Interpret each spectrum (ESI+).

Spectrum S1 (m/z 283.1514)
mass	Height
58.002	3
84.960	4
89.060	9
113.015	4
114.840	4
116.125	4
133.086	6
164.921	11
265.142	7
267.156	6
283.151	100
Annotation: Tentative composition C13H24NaO5+. The call may need more than this one scan. tR 2.1 min.

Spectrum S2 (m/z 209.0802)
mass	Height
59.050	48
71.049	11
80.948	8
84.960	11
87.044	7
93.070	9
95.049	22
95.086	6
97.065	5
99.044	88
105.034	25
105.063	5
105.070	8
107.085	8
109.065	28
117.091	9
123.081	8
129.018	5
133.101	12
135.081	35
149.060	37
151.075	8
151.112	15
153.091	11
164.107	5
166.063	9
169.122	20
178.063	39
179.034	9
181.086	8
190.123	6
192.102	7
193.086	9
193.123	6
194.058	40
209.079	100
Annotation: Ranked ion formulas (unconfirmed): C11H13O4+ (87% of fragment height). Precursor loses C2H4O2 to 149.060, C2H2O3 to 135.081. Small ions: 153.091 C9H13O2+, 151.075 C9H11O2+, 135.081 C9H11O+, 133.101 C10H13+, 129.018 C5H5O4+, 123.081 C8H11O+, 117.091 C6H13O2+, 109.065 C7H9O+, 107.085 C8H11+, 105.070 C8H9+, 99.044 C5H7O2+, 97.065 C6H9O+, 95.086 C7H11+, 95.049 C6H7O+, 93.070 C7H9+, 87.044 C4H7O2+, 71.049 C4H7O+, 59.050 C3H7O+. tR 2.2 min.

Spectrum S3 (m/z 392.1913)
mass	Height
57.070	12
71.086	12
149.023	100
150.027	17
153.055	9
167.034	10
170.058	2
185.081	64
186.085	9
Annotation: Tentative composition C17H30NO9+. tR 2.1 min.
Annotated peaks: m/z 185.081 C9H13O4+; m/z 167.034 C8H7O4+; m/z 153.055 C8H9O3+; m/z 149.023 C8H5O3+; m/z 71.086 C5H11+; m/z 57.070 C4H9+

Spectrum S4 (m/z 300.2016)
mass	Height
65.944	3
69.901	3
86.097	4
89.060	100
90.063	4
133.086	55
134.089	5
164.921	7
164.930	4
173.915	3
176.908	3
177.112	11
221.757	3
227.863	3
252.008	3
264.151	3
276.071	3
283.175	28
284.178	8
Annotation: Likely Hexaethylene glycol, OCCOCCOCCOCCOCCOCCO (C12H26O7, [M+NH4]+). Class: Organooxygen compounds. A better scan would help confirm this. tR 2.0 min.
Possible structures for C12H26O7 [M+NH4]+ (probability): Hexaethylene glycol, OCCOCCOCCOCCOCCOCCO 90%; none of these 10%
Annotated peaks: m/z 283.175 C12H27O7+; m/z 133.086 C6H13O3+ (*CCOCCOCCO); m/z 89.060 C4H9O2+ (*CCOCCO)

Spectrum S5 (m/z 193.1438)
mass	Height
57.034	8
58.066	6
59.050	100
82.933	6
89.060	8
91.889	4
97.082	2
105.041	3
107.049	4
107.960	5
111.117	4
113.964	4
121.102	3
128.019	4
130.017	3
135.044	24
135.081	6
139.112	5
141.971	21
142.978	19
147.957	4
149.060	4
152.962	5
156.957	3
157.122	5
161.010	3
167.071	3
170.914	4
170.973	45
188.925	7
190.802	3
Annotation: Tentative composition C9H21O4+. Some main peaks are unassigned, so the spectrum may be mixed. tR 2.2 min.

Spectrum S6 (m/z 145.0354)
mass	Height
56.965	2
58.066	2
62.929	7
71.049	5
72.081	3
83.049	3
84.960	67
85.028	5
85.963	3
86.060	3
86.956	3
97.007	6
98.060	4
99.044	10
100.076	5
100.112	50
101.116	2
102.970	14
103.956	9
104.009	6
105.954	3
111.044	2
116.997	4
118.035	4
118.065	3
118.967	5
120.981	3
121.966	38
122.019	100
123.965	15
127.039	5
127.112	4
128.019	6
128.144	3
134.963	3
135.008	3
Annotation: Small ions: 99.044 C5H7O2+. tR 2.1 min.

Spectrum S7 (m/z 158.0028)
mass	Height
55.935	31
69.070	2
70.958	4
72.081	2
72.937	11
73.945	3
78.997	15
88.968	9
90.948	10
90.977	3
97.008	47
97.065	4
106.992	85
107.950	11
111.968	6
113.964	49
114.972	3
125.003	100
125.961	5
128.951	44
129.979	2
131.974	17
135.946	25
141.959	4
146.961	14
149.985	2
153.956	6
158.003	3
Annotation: Probably not a sample metabolite as such: iron adduct ion, FeC5H10O2+. A better scan would help confirm this. tR 2.2 min.

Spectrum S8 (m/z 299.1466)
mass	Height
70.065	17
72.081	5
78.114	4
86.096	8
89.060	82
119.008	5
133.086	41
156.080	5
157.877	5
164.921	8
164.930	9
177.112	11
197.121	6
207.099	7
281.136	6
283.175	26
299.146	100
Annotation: Small ions: 133.086 C6H13O3+, 89.060 C4H9O2+, 86.096 C5H12N+, 72.081 C4H10N+, 70.065 C4H8N+. tR 2.2 min.

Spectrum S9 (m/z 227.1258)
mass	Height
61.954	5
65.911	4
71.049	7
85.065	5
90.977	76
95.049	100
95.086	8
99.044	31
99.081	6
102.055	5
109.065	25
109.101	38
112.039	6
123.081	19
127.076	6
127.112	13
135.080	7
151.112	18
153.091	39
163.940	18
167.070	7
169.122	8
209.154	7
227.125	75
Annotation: Tentative composition C10H20NaO4+. The call may need more than this one scan. tR 2.1 min.
Annotated peaks: m/z 227.125 precursor; m/z 169.122 C10H17O2+; m/z 153.091 C9H13O2+; m/z 151.112 C10H15O+; m/z 135.080 C9H11O+; m/z 127.112 C8H15O+; m/z 127.076 C7H11O2+; m/z 123.081 C8H11O+; m/z 109.101 C8H13+; m/z 109.065 C7H9O+; m/z 99.081 C6H11O+; m/z 99.044 C5H7O2+; m/z 95.086 C7H11+; m/z 95.049 C6H7O+; m/z 85.065 C5H9O+; m/z 71.049 C4H7O+

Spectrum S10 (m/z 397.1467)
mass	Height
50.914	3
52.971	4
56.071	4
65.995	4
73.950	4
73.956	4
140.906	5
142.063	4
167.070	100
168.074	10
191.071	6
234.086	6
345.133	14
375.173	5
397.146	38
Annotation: Tentatively Dihydrosyringin, COc1cc(CCCO)cc(OC)c1OC1OC(CO)C(O)C(O)C1O or a related isomer (C17H26O9, [M+Na]+). A better scan would help confirm this. tR 2.2 min.
Possible structures for C17H26O9 [M+Na]+ (probability): Dihydrosyringin, COc1cc(CCCO)cc(OC)c1OC1OC(CO)C(O)C(O)C1O 35%; none of these 65%
Annotated peaks: m/z 397.146 precursor; m/z 191.071 C11H11O3+; m/z 167.070 C9H11O3+

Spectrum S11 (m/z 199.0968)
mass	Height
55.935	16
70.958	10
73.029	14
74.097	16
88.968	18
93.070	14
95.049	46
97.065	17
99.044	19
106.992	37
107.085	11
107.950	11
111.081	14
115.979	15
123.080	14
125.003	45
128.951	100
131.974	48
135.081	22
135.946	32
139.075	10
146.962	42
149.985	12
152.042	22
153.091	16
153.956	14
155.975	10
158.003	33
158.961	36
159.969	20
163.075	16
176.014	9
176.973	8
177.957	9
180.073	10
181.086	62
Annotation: Ion formula C10H15O4+; adduct and structure open. A better scan would help confirm this. Some main peaks are unassigned, so the spectrum may be mixed. tR 2.2 min.

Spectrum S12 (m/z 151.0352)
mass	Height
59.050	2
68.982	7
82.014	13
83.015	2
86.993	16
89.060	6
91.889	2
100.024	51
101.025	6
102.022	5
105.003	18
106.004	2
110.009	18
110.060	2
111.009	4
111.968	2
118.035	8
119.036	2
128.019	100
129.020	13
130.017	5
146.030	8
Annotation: Probably not a sample metabolite as such: magnesium adduct ion, MgC5H7N2O2+. tR 2.0 min.

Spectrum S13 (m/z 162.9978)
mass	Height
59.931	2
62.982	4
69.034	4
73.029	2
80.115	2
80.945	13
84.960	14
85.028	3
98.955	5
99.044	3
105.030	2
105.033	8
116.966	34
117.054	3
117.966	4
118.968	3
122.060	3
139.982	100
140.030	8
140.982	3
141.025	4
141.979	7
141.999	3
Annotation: Reads as inorganic or metal-containing ion. tR 1.9 min.

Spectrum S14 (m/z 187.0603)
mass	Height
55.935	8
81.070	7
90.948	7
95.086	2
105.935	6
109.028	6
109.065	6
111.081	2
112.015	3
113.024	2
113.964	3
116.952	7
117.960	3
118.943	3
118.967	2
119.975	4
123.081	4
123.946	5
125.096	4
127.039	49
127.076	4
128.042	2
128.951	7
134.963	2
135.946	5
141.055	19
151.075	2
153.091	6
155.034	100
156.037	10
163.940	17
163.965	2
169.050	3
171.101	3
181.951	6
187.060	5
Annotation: C8H11O5+; most likely C8H10O5 as [M+H]+. No structure assigned. tR 2.0 min.
Possible structures for C8H10O5 [M+H]+ (probability): methyl 2-(3-methoxy-5-oxo-2H-furan-2-yl)acetate, COC(=O)CC1OC(=O)C=C1OC 33%; methyl 2-(4-hydroxy-3-methyl-5-oxo-2H-furan-2-yl)acetate, COC(=O)CC1OC(=O)C(O)=C1C 4%; methyl 3-(2,5-dioxooxolan-3-yl)propanoate, COC(=O)CCC1CC(=O)OC1=O 3%; none of these 60%
Annotated peaks: m/z 187.060 precursor; m/z 155.034 C7H7O4+; m/z 141.055 C7H9O3+; m/z 127.039 C6H7O3+; m/z 109.065 C7H9O+; m/z 109.028 C6H5O2+; m/z 81.070 C6H9+

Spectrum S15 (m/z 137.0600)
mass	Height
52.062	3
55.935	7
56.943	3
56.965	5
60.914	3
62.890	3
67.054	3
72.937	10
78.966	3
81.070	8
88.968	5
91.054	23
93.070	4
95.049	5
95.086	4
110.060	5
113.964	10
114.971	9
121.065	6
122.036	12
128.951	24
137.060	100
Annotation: C8H9O2+; most likely C8H8O2 as [M+H]+. No structure assigned. tR 2.0 min.

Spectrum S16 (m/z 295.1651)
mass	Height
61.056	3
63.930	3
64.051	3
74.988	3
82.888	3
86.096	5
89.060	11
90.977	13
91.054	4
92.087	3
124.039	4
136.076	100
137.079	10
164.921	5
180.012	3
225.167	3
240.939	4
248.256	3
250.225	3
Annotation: [M+H]+ of C15H22N2O4; probably H-Tyr-Ile-OH, CCC(C)C(NC(=O)C(N)Cc1ccc(O)cc1)C(=O)O or a near isomer. Class: Carboxylic acids and derivatives. tR 2.0 min.
Annotated peaks: m/z 136.076 C8H10NO+; m/z 86.096 C5H12N+

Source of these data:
Source: Homo sapiens
Instrument: Q Exactive
Sample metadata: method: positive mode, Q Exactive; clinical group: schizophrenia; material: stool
Data set: Schizophrenia and aging study
Accession: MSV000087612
